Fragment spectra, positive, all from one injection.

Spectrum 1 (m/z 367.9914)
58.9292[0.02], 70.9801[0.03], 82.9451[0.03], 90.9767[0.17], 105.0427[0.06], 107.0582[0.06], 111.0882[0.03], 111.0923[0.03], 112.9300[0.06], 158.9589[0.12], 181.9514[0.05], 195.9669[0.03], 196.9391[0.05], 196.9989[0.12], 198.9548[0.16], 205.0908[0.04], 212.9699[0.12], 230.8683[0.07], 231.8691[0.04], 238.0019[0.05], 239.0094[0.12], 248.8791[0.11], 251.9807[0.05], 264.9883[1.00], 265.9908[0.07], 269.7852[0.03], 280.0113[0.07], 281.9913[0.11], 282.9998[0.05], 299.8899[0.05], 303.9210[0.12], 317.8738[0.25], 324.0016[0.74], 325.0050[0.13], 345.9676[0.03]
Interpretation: Reads as iron adduct ion (FeC9H14NO11+). A better scan would help confirm this. Elutes at 466 s.

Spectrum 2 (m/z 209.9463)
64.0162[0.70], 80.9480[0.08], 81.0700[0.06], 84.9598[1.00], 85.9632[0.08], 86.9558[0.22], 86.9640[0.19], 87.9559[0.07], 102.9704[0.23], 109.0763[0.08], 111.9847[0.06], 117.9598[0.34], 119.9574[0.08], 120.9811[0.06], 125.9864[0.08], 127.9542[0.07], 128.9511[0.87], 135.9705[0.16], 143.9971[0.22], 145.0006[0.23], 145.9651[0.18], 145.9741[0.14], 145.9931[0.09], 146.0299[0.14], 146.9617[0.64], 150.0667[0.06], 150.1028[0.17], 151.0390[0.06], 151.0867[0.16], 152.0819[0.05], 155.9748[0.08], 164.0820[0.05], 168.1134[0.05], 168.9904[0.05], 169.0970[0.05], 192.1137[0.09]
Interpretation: Reads as inorganic or metal-containing ion. A better scan would help confirm this. Elutes at 467 s.

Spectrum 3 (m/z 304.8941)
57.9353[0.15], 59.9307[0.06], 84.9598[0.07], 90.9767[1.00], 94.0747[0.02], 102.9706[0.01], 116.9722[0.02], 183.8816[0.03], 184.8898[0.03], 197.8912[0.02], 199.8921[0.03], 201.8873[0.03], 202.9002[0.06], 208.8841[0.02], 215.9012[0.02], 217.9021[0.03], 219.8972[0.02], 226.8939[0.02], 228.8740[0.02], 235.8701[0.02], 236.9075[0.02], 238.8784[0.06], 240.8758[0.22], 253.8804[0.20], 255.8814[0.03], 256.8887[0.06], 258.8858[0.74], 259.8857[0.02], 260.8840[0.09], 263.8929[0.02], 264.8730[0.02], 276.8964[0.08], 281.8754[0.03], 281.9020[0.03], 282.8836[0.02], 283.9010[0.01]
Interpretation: Reads as inorganic or metal-containing ion. Elutes at 467 s.

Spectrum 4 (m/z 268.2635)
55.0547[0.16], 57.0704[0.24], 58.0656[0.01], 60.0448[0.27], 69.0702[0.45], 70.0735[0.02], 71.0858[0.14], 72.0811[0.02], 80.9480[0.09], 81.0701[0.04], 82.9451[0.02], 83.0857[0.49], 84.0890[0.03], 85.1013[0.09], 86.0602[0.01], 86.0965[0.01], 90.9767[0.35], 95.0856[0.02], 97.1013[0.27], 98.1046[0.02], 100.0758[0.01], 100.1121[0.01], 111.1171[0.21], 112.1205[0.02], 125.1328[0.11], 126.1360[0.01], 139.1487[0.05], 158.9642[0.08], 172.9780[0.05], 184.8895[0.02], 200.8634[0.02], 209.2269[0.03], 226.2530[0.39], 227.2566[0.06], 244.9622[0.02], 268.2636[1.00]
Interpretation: Ion formula probably C17H34NO+. Elutes at 465 s.
Peak formulas, by exact mass: m/z 268.2636 C17H34NO+ (precursor); m/z 226.2530 C15H32N+; m/z 209.2269 C15H29+; m/z 139.1487 C10H19+; m/z 125.1328 C9H17+; m/z 111.1171 C8H15+; m/z 97.1013 C7H13+; m/z 95.0856 C7H11+; m/z 85.1013 C6H13+; m/z 83.0857 C6H11+; m/z 81.0701 C6H9+; m/z 71.0858 C5H11+; m/z 69.0702 C5H9+; m/z 60.0448 C2H6NO+; m/z 57.0704 C4H9+; m/z 55.0547 C4H7+

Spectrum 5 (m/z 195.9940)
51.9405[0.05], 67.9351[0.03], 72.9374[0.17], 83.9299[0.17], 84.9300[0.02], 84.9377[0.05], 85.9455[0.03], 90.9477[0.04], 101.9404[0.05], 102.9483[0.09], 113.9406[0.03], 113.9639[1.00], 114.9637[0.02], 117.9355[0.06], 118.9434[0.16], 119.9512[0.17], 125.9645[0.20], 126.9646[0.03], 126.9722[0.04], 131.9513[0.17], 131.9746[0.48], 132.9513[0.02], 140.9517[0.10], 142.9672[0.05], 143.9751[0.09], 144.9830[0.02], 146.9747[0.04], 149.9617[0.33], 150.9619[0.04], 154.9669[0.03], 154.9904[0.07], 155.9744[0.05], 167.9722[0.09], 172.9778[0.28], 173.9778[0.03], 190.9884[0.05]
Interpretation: Reads as inorganic or metal-containing ion. Elutes at 466 s.

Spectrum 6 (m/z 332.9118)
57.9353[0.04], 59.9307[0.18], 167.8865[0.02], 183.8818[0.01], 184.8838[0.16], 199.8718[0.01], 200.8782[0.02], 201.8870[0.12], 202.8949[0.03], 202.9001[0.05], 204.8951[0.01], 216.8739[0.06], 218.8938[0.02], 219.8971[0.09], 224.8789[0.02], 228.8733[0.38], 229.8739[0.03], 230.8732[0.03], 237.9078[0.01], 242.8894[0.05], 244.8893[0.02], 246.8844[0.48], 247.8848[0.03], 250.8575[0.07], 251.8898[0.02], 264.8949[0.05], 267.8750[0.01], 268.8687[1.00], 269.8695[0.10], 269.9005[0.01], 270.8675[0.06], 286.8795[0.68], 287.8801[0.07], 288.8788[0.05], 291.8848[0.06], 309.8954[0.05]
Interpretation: Reads as inorganic or metal-containing ion. Elutes at 469 s.

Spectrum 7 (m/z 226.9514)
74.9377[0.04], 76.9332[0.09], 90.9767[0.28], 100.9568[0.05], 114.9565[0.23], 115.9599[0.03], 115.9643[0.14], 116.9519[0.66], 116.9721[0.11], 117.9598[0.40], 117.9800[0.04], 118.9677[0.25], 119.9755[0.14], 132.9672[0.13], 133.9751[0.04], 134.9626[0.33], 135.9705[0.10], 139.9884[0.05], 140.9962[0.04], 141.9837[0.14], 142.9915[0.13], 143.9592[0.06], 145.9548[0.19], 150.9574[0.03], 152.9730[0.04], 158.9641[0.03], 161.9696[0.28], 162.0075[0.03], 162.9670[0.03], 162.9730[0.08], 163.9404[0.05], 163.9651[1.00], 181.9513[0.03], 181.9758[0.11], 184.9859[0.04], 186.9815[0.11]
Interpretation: Reads as inorganic or metal-containing ion. Elutes at 467 s.

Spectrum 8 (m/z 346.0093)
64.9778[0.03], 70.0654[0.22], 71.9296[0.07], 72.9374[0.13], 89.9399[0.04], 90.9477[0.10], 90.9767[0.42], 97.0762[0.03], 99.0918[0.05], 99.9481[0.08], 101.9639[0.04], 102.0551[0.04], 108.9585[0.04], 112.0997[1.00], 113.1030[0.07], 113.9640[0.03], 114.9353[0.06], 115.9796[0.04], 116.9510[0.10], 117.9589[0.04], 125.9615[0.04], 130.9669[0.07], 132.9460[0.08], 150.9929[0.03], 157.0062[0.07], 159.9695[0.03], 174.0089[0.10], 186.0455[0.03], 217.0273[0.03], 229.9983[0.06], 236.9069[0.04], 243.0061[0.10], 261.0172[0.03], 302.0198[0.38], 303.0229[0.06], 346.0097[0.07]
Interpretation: Reads as iron adduct ion (FeC10H14N2O8+). A better scan would help confirm this. Elutes at 467 s.

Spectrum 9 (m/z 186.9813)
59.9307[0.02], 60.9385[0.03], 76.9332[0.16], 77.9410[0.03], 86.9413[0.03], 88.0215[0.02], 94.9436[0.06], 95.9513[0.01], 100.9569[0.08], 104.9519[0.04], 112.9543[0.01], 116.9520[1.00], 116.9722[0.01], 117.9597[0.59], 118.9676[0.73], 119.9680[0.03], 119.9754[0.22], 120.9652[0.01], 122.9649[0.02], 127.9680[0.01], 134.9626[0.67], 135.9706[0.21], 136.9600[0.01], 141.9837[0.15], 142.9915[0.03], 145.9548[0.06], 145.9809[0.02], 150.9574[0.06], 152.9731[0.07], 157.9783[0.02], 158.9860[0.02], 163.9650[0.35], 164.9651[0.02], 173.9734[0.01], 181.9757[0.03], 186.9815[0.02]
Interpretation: Reads as inorganic or metal-containing ion. Elutes at 468 s.

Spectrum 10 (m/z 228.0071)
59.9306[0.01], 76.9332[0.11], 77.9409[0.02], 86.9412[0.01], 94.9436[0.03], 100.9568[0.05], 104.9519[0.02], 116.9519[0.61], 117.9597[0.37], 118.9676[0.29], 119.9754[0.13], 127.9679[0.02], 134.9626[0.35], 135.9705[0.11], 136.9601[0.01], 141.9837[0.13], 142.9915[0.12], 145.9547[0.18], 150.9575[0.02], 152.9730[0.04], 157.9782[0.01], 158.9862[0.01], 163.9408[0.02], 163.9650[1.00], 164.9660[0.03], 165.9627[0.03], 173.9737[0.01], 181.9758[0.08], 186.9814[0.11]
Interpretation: Reads as inorganic or metal-containing ion. Elutes at 468 s.

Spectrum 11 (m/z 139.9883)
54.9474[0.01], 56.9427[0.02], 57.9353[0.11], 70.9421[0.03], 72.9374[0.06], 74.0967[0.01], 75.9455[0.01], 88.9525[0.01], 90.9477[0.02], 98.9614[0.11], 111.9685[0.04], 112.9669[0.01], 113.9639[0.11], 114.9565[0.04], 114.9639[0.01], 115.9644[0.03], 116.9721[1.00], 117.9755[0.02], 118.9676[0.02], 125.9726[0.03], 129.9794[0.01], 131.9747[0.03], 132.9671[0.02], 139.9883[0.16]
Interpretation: Reads as inorganic or metal-containing ion. Elutes at 468 s.

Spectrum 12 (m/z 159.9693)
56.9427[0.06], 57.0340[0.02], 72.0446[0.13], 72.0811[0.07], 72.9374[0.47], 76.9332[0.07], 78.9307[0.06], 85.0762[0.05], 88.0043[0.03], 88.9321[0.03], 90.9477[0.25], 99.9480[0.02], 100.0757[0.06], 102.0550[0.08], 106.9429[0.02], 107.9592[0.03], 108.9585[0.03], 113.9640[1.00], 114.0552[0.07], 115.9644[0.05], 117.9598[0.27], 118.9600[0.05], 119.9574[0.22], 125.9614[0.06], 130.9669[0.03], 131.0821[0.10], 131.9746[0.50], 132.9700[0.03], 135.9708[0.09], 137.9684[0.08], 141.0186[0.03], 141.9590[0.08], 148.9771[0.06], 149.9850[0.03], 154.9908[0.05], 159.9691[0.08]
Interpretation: Reads as inorganic or metal-containing ion. Elutes at 467 s.

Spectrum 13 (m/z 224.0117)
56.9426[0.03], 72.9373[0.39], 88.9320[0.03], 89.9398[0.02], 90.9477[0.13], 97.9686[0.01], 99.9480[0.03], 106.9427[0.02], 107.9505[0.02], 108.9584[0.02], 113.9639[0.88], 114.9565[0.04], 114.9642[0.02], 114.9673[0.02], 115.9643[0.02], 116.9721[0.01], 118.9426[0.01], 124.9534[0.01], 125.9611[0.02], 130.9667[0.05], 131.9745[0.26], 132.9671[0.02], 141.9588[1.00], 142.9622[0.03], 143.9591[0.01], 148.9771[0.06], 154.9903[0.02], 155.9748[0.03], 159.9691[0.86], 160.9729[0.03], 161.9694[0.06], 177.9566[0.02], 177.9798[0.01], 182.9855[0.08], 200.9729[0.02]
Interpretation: Reads as inorganic or metal-containing ion. Elutes at 469 s.

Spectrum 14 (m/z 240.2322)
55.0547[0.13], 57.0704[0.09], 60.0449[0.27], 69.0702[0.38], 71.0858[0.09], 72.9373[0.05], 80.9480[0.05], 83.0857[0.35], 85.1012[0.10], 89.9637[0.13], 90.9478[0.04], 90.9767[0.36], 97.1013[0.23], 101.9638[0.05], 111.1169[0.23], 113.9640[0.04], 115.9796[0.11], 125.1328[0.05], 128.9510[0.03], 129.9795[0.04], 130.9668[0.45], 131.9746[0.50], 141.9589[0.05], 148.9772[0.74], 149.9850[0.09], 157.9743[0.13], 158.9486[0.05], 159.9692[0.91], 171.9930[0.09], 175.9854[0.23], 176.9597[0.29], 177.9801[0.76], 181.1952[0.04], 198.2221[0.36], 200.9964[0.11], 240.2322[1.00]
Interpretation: Composition C15H30NO+; not identified further. A better scan would help confirm this. Much of the strong signal is not assigned to this ion. Elutes at 467 s.

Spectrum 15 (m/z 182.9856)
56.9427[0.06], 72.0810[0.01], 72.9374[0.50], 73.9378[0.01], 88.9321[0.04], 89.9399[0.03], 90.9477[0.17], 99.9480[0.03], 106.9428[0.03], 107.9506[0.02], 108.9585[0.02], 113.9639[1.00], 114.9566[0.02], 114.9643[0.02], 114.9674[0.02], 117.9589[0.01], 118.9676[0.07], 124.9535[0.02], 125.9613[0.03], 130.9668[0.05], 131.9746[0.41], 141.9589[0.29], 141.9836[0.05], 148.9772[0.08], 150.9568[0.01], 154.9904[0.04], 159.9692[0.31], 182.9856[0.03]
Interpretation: Reads as inorganic or metal-containing ion. Elutes at 465 s.

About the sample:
Sample origin: Mus musculus
Acquired on: Q Exactive
Study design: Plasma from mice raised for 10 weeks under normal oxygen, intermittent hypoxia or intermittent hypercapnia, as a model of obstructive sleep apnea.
Sample: material: blood plasma; time: 10 weeks
Data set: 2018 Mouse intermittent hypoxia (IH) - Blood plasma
